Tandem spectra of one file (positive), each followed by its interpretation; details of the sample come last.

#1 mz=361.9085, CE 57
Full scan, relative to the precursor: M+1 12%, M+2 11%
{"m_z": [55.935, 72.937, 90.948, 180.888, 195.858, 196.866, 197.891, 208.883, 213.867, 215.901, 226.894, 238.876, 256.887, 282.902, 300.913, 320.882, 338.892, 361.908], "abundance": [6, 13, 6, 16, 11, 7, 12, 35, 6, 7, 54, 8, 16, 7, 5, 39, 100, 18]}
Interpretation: Likely inorganic or metal-containing ion. It comes off at 1.3 min.

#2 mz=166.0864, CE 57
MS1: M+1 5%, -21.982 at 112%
{"m_z": [53.039, 65.004, 67.055, 72.081, 73.084, 79.055, 81.070, 94.065, 96.081, 97.077, 97.084, 120.080, 122.060, 123.100, 124.112, 150.055, 150.128, 151.131], "abundance": [8, 7, 23, 22, 8, 7, 11, 30, 12, 8, 20, 7, 12, 13, 18, 100, 50, 30], "ion": ["C4H5+", "", "C5H7+ (loss of C4H5NO2)", "", "", "C6H7+ (loss of C3H5NO2)", "C6H9+ (loss of C3H3NO2)", "C6H8N+ (loss of C3H4O2)", "C6H10N+ (loss of C3H2O2)", "", "", "C8H10N+ (loss of CH2O2)", "C7H8NO+ (loss of C2H4O)", "", "", "C8H8NO2+ (loss of CH4)", "", ""]}
Interpretation: C9H12NO2+; most likely C9H11NO2 as [M+H]+. No structure assigned. It comes off at 2.2 min.
Possible structures for C9H11NO2 [M+H]+ (probability): 4-(Dimethylamino)benzoic acid, CN(C)c1ccc(C(=O)O)cc1, p=0.22; not listed, p=0.78

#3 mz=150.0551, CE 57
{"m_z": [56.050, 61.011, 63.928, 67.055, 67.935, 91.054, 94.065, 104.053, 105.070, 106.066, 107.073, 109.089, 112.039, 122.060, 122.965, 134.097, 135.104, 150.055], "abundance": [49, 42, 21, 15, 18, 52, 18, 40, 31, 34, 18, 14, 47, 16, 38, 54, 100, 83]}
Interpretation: Tentative composition C8H8NO2+. The spectrum may be mixed. It comes off at 2.4 min.

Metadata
Organism listed for the study: Eggerthella lenta
Acquired on: Thermo Q Exactive HF hybrid Orbitrap
Sample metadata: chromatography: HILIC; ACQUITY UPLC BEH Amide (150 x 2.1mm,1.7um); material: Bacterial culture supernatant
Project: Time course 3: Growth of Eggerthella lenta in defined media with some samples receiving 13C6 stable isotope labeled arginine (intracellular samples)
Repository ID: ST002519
